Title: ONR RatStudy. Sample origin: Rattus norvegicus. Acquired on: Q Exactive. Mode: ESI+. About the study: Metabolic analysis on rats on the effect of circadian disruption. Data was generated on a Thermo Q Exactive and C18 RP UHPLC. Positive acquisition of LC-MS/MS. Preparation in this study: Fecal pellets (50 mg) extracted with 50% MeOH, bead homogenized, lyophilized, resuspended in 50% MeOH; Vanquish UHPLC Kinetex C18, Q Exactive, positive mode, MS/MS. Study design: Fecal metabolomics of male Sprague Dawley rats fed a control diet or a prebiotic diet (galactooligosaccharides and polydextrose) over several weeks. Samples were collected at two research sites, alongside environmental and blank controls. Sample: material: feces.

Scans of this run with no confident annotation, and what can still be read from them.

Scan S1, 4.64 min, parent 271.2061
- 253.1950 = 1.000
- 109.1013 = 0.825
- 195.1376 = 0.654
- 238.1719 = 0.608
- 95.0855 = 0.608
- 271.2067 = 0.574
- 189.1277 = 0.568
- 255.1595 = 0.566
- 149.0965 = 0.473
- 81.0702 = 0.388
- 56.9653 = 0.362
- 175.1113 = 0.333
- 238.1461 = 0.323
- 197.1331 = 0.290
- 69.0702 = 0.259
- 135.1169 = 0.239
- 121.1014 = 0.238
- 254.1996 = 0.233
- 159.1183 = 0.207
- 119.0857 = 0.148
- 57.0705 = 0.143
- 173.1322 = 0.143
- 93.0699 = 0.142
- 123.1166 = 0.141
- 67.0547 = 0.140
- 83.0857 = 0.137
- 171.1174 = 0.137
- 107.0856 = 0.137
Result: Ion C19H27O+, likely [M+H-H2O]+ of C19H28O2; structure open. This scan alone may not settle the call. Estimated probability 0.74.
Peaks:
271.2067 C19H27O+ (precursor)
253.1950 C19H25+
238.1719 C18H22+•
197.1331 C15H17+
189.1277 C13H17O+
175.1113 C12H15O+
173.1322 C13H17+
171.1174 C13H15+
149.0965 C10H13O+
135.1169 C10H15+
123.1166 C9H15+
121.1014 C9H13+
119.0857 C9H11+
109.1013 C8H13+
107.0856 C8H11+
95.0855 C7H11+
93.0699 C7H9+
83.0857 C6H11+
81.0702 C6H9+
69.0702 C5H9+
67.0547 C5H7+
57.0705 C4H9+
Ranked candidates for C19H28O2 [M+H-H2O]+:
18-Norabieta-8,11,13-triene-4,15-diol, CC(C)(O)c1ccc2c(c1)CCC1C(C)(O)CCCC21C (19%)
other (81%)

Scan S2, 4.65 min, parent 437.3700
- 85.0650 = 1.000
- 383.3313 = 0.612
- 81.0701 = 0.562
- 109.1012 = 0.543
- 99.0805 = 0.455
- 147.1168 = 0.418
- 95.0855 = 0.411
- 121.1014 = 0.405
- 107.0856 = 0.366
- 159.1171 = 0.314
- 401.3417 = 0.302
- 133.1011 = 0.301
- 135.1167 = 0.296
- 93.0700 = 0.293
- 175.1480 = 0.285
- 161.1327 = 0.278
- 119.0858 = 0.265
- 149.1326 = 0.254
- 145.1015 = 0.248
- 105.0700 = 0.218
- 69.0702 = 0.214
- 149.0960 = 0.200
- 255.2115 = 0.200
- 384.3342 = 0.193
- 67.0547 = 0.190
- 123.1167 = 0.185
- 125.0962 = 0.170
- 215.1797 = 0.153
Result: Fragments with one fitting formula: 161.1327 C12H17+, 159.1171 C12H15+, 149.1326 C11H17+, 147.1168 C11H15+, 145.1015 C11H13+, 135.1167 C10H15+, 133.1011 C10H13+, 123.1167 C9H15+, 121.1014 C9H13+, 119.0858 C9H11+, 109.1012 C8H13+, 107.0856 C8H11+, 105.0700 C8H9+, 95.0855 C7H11+, 93.0700 C7H9+, 81.0701 C6H9+, 69.0702 C5H9+, 67.0547 C5H7+. No confident formula. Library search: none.

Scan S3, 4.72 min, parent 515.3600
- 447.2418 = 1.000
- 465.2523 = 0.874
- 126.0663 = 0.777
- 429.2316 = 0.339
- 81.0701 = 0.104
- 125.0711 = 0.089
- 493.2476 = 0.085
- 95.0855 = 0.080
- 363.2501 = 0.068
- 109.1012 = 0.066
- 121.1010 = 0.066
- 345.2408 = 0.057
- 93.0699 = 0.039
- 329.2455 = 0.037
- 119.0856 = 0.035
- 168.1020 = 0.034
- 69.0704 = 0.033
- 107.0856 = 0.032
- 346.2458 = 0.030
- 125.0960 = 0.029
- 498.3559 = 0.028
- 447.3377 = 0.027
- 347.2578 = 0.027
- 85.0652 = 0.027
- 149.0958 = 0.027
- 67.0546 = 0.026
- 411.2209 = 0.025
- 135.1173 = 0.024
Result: Fragments with one fitting formula: 121.1010 C9H13+, 109.1012 C8H13+, 95.0855 C7H11+, 81.0701 C6H9+. No confident formula. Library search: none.

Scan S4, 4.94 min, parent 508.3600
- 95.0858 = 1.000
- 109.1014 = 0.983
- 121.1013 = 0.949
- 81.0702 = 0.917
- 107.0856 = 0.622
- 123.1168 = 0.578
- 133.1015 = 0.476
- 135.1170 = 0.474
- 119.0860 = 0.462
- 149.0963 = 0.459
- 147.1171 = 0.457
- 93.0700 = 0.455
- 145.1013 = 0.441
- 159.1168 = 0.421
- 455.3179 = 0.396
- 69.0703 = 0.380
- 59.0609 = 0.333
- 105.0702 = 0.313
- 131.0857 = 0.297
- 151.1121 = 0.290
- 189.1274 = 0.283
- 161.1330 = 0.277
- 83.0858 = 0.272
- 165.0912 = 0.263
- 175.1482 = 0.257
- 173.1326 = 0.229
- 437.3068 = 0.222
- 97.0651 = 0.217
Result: Fragments with one fitting formula: 173.1326 C13H17+, 161.1330 C12H17+, 159.1168 C12H15+, 151.1121 C10H15O+, 147.1171 C11H15+, 145.1013 C11H13+, 135.1170 C10H15+, 133.1015 C10H13+, 131.0857 C10H11+, 123.1168 C9H15+, 121.1013 C9H13+, 119.0860 C9H11+, 109.1014 C8H13+, 107.0856 C8H11+, 105.0702 C8H9+, 97.0651 C6H9O+, 95.0858 C7H11+, 93.0700 C7H9+, 83.0858 C6H11+, 81.0702 C6H9+, 69.0703 C5H9+, 59.0609 C2H7N2+. No confident formula. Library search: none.

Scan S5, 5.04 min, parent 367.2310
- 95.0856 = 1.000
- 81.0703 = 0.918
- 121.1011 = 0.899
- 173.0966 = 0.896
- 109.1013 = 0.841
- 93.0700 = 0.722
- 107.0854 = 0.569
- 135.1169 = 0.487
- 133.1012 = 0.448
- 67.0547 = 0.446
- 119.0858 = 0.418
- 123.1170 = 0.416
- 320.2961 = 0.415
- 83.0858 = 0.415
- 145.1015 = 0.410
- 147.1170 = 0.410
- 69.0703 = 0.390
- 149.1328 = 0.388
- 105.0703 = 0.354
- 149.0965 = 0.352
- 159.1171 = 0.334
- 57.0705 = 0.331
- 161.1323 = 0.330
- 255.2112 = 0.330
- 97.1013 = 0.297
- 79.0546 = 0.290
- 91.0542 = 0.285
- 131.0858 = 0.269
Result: Fragments with one fitting formula: 161.1323 C12H17+, 159.1171 C12H15+, 149.1328 C11H17+, 149.0965 C10H13O+, 147.1170 C11H15+, 145.1015 C11H13+, 135.1169 C10H15+, 133.1012 C10H13+, 131.0858 C10H11+, 123.1170 C9H15+, 121.1011 C9H13+, 119.0858 C9H11+, 109.1013 C8H13+, 107.0854 C8H11+, 105.0703 C8H9+, 97.1013 C7H13+, 95.0856 C7H11+, 93.0700 C7H9+, 91.0542 C7H7+, 83.0858 C6H11+, 81.0703 C6H9+, 79.0546 C6H7+, 69.0703 C5H9+, 67.0547 C5H7+, 57.0705 C4H9+. Formula candidates: C17H35O8+, score 0.39. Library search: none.

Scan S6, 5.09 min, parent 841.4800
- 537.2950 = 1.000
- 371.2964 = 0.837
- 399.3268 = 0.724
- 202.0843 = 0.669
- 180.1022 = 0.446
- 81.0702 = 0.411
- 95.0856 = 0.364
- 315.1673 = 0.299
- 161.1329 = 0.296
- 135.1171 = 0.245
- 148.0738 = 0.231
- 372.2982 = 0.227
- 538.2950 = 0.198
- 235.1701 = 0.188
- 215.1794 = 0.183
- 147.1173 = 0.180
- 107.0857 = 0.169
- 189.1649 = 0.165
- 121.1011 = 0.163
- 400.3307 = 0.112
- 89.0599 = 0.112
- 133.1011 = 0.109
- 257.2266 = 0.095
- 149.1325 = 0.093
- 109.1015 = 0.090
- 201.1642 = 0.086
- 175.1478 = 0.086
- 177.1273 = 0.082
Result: Fragments with one fitting formula: 161.1329 C12H17+, 149.1325 C11H17+, 147.1173 C11H15+, 135.1171 C10H15+, 133.1011 C10H13+, 121.1011 C9H13+, 109.1015 C8H13+, 107.0857 C8H11+, 95.0856 C7H11+, 89.0599 C4H9O2+, 81.0702 C6H9+. No confident formula. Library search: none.

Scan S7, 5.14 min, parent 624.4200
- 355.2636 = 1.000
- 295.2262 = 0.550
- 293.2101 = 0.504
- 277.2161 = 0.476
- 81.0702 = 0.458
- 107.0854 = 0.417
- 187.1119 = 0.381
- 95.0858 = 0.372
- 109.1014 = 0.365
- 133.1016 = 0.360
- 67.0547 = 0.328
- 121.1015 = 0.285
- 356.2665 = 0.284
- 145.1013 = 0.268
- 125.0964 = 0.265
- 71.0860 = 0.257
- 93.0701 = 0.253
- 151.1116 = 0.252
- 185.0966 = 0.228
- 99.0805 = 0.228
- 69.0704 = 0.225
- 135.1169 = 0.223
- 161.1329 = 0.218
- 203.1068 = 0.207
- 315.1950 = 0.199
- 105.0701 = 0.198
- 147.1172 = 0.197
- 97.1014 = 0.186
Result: Fragments with one fitting formula: 161.1329 C12H17+, 147.1172 C11H15+, 145.1013 C11H13+, 135.1169 C10H15+, 133.1016 C10H13+, 125.0964 C8H13O+, 121.1015 C9H13+, 109.1014 C8H13+, 107.0854 C8H11+, 105.0701 C8H9+, 97.1014 C7H13+, 95.0858 C7H11+, 93.0701 C7H9+, 81.0702 C6H9+, 71.0860 C5H11+, 69.0704 C5H9+, 67.0547 C5H7+. Formula candidates: C33H58N3O8+, score 0.09. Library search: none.

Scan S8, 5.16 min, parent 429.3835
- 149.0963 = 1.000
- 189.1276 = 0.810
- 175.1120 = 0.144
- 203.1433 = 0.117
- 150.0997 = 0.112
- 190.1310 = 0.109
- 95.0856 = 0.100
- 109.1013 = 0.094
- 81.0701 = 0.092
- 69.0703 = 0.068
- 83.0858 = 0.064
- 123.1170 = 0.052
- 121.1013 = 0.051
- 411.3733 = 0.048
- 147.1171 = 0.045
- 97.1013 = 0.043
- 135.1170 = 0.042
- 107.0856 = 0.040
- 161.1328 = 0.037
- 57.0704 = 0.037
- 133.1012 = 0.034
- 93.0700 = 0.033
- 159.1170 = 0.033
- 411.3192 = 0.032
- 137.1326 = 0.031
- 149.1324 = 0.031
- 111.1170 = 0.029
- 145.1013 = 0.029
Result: Fragments with one fitting formula: 123.1170 C9H15+, 121.1013 C9H13+, 109.1013 C8H13+, 95.0856 C7H11+, 83.0858 C6H11+, 81.0701 C6H9+, 69.0703 C5H9+. No confident formula. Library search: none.

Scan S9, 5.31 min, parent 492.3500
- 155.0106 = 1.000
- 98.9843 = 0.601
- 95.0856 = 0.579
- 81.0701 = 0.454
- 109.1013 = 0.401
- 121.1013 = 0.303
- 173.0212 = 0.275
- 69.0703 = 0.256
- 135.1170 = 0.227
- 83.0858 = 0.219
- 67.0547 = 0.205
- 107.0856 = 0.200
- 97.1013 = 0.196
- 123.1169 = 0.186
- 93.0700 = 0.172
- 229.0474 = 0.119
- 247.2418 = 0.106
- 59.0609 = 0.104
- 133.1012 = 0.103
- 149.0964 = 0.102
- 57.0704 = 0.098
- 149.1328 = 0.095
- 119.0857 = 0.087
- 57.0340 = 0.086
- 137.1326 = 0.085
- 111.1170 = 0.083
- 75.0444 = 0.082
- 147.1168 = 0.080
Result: Fragments with one fitting formula: 149.1328 C11H17+, 147.1168 C11H15+, 137.1326 C10H17+, 135.1170 C10H15+, 133.1012 C10H13+, 123.1169 C9H15+, 121.1013 C9H13+, 119.0857 C9H11+, 111.1170 C8H15+, 109.1013 C8H13+, 107.0856 C8H11+, 97.1013 C7H13+, 95.0856 C7H11+, 93.0700 C7H9+, 83.0858 C6H11+, 81.0701 C6H9+, 75.0444 C3H7O2+, 69.0703 C5H9+, 67.0547 C5H7+, 59.0609 C2H7N2+, 57.0704 C4H9+, 57.0340 C3H5O+. No confident formula. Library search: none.

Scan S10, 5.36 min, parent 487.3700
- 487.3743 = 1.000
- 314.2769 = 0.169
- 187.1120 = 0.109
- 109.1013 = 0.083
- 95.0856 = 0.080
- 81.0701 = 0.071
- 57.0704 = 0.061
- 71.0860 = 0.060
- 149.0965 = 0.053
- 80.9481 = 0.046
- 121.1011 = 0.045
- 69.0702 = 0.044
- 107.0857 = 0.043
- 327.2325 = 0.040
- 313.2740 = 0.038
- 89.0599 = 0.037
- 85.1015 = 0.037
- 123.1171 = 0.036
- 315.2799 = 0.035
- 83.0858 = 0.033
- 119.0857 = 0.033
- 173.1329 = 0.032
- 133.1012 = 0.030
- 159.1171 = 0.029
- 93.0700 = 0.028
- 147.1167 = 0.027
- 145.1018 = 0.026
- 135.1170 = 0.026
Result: Fragments with one fitting formula: 173.1329 C13H17+, 159.1171 C12H15+, 149.0965 C10H13O+, 147.1167 C11H15+, 145.1018 C11H13+, 135.1170 C10H15+, 133.1012 C10H13+, 123.1171 C9H15+, 121.1011 C9H13+, 119.0857 C9H11+, 109.1013 C8H13+, 107.0857 C8H11+, 95.0856 C7H11+, 93.0700 C7H9+, 89.0599 C4H9O2+, 85.1015 C6H13+, 83.0858 C6H11+, 81.0701 C6H9+, 71.0860 C5H11+, 69.0702 C5H9+, 57.0704 C4H9+. No confident formula. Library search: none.

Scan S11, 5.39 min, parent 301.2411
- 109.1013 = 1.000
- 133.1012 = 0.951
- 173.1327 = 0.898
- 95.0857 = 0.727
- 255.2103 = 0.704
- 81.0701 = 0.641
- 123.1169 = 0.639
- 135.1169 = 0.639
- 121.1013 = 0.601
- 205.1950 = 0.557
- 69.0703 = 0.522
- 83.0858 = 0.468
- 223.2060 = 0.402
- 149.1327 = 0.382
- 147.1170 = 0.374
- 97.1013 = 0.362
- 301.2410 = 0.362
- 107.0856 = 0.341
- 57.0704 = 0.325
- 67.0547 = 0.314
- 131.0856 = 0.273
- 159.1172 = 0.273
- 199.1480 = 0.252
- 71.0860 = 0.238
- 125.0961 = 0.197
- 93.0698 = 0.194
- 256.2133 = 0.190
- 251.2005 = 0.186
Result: Fragments with one fitting formula: 123.1169 C9H15+, 109.1013 C8H13+, 97.1013 C7H13+, 95.0857 C7H11+, 93.0698 C7H9+, 83.0858 C6H11+, 81.0701 C6H9+, 71.0860 C5H11+, 69.0703 C5H9+, 67.0547 C5H7+, 57.0704 C4H9+. No confident formula. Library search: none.

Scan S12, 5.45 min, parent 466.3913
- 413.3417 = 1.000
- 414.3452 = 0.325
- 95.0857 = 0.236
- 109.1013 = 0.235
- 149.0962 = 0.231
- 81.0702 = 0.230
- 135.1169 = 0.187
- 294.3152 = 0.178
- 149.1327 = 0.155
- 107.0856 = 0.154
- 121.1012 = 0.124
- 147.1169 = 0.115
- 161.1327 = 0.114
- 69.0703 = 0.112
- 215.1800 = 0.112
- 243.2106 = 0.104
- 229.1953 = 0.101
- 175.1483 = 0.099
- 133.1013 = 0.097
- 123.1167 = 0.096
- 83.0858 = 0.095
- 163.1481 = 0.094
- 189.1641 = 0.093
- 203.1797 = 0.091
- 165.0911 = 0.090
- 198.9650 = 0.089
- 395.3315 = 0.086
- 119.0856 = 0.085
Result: Ion C28H52NO4+, likely [M+NH4]+ of C28H48O4; structure open. Estimated probability 0.87.
Peaks:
413.3417 C28H45O2+
395.3315 C28H43O+
294.3152 C20H40N+
243.2106 C18H27+
229.1953 C17H25+
215.1800 C16H23+
203.1797 C15H23+
189.1641 C14H21+
175.1483 C13H19+
165.0911 C10H13O2+
163.1481 C12H19+
161.1327 C12H17+
149.1327 C11H17+
149.0962 C10H13O+
147.1169 C11H15+
135.1169 C10H15+
133.1013 C10H13+
123.1167 C9H15+
121.1012 C9H13+
119.0856 C9H11+
109.1013 C8H13+
107.0856 C8H11+
95.0857 C7H11+
83.0858 C6H11+
81.0702 C6H9+
69.0703 C5H9+
Ranked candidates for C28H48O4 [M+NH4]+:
CC(CCCCCCC(=O)O)C1CCC2C3CCC4CC(O)CCC4(C)C3CC(O)C12C (10%)
other (90%)

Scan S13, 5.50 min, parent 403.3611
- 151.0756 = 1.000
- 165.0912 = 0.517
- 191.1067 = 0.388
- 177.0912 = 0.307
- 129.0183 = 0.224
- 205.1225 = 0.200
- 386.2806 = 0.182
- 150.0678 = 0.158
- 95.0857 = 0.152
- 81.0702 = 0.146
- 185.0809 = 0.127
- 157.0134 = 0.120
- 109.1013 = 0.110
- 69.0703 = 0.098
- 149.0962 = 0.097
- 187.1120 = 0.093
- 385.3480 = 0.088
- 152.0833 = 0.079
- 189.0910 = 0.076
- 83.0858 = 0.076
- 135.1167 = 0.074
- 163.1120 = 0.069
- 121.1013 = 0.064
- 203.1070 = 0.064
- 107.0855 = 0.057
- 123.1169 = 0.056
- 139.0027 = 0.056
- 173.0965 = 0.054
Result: Fragments with one fitting formula: 135.1167 C10H15+, 123.1169 C9H15+, 121.1013 C9H13+, 109.1013 C8H13+, 107.0855 C8H11+, 95.0857 C7H11+, 83.0858 C6H11+, 81.0702 C6H9+, 69.0703 C5H9+. No confident formula. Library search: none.

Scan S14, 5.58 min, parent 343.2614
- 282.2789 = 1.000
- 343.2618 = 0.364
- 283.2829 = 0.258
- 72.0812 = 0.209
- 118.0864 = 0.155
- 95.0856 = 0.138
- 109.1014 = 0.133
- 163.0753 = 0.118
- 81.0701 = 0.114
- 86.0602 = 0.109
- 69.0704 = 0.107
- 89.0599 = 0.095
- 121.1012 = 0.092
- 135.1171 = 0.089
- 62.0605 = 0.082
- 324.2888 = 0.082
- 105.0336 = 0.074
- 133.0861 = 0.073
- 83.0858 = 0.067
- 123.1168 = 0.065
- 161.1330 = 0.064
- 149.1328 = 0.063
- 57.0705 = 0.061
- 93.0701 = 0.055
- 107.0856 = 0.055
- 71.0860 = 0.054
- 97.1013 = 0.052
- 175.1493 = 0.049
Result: Composition C21H36NaO2+; not identified further. This ion alone may not settle the call. Much of the strong signal is not assigned to this ion.

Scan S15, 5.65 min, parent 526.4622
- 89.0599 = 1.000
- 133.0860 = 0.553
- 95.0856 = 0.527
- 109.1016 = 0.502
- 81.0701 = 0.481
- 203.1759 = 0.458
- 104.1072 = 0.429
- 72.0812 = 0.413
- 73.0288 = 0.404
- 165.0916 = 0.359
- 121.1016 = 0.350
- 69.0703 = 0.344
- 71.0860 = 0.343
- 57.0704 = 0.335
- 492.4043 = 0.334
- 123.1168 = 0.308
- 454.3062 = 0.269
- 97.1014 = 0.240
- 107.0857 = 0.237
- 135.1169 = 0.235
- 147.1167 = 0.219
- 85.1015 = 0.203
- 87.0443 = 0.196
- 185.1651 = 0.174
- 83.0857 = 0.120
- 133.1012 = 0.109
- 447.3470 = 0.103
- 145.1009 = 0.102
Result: Fragments with one fitting formula: 147.1167 C11H15+, 145.1009 C11H13+, 135.1169 C10H15+, 133.1012 C10H13+, 123.1168 C9H15+, 121.1016 C9H13+, 109.1016 C8H13+, 107.0857 C8H11+, 104.1072 C5H14NO+, 97.1014 C7H13+, 95.0856 C7H11+, 89.0599 C4H9O2+, 87.0443 C4H7O2+, 85.1015 C6H13+, 83.0857 C6H11+, 81.0701 C6H9+, 73.0288 C3H5O2+, 72.0812 C4H10N+, 71.0860 C5H11+, 69.0703 C5H9+, 57.0704 C4H9+. No confident formula. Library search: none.

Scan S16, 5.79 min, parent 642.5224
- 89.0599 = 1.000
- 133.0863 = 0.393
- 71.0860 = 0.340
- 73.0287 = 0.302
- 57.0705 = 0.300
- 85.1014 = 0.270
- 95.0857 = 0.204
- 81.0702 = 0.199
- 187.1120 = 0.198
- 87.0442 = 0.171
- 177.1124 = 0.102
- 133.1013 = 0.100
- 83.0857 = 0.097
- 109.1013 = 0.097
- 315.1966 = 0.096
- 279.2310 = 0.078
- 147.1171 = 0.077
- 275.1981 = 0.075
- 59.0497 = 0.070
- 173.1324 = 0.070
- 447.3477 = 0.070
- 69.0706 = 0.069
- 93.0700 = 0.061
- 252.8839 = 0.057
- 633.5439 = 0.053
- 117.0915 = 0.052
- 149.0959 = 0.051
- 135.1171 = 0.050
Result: Fragments with one fitting formula: 173.1324 C13H17+, 147.1171 C11H15+, 135.1171 C10H15+, 133.1013 C10H13+, 133.0863 C6H13O3+, 117.0915 C6H13O2+, 109.1013 C8H13+, 95.0857 C7H11+, 93.0700 C7H9+, 89.0599 C4H9O2+, 87.0442 C4H7O2+, 85.1014 C6H13+, 83.0857 C6H11+, 81.0702 C6H9+, 73.0287 C3H5O2+, 71.0860 C5H11+, 69.0706 C5H9+, 59.0497 C3H7O+, 57.0705 C4H9+. No confident formula. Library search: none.

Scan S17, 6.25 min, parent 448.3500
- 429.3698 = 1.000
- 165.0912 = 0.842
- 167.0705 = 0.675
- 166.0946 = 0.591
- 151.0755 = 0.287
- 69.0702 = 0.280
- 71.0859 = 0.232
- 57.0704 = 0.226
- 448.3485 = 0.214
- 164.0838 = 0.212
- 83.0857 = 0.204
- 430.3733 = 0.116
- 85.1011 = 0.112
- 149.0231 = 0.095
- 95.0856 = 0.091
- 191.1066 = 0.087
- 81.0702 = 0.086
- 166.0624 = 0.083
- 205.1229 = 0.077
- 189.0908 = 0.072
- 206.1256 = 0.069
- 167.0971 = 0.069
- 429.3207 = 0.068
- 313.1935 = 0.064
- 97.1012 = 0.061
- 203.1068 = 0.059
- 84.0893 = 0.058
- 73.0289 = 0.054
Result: Fragments with one fitting formula: 97.1012 C7H13+, 95.0856 C7H11+, 85.1011 C6H13+, 83.0857 C6H11+, 81.0702 C6H9+, 73.0289 C3H5O2+, 71.0859 C5H11+, 69.0702 C5H9+, 57.0704 C4H9+. No confident formula. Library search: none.

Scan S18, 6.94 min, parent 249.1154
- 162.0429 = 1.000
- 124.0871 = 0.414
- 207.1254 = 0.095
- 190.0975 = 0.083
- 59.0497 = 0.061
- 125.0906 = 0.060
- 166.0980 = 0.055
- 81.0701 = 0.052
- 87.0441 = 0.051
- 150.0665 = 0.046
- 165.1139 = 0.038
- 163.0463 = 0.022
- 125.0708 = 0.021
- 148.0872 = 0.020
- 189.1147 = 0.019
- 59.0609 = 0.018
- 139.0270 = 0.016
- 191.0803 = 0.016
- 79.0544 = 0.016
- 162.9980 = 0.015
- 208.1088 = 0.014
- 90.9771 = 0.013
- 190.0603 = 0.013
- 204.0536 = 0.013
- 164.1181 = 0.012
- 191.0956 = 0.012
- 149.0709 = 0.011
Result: Fragments with one fitting formula: 87.0441 C4H7O2+, 81.0701 C6H9+, 59.0497 C3H7O+. No confident formula. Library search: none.

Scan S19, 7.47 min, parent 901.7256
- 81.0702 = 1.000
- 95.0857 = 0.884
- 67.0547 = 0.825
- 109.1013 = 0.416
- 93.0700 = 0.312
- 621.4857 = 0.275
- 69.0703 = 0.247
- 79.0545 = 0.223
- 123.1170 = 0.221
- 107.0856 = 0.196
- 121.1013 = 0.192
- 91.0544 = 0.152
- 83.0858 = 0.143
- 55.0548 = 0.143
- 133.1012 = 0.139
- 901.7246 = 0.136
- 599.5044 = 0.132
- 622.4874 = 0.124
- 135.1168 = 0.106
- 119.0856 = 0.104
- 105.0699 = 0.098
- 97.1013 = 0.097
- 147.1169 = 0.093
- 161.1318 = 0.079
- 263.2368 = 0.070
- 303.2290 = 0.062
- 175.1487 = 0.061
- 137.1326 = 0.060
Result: Ion formula probably C57H98NaO6+.
Peaks:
901.7246 C57H98NaO6+ (precursor)
303.2290 C18H32NaO2+
263.2368 C18H31O+
175.1487 C13H19+
161.1318 C12H17+
147.1169 C11H15+
137.1326 C10H17+
135.1168 C10H15+
133.1012 C10H13+
123.1170 C9H15+
121.1013 C9H13+
119.0856 C9H11+
109.1013 C8H13+
107.0856 C8H11+
105.0699 C8H9+
97.1013 C7H13+
95.0857 C7H11+
93.0700 C7H9+
91.0544 C7H7+
83.0858 C6H11+
81.0702 C6H9+
79.0545 C6H7+
69.0703 C5H9+
67.0547 C5H7+
55.0548 C4H7+

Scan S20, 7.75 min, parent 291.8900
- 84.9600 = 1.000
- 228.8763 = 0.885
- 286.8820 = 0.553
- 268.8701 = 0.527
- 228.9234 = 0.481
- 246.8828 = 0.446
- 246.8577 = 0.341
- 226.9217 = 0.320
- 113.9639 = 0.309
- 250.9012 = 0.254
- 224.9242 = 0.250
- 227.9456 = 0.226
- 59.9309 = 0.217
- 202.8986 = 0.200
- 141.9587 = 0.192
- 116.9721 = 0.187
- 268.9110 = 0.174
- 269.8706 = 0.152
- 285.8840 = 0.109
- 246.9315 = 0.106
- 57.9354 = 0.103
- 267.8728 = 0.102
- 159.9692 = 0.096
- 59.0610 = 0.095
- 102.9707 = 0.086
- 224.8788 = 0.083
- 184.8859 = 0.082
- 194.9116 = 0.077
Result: Likely inorganic or metal-containing ion. Estimated probability 0.80.
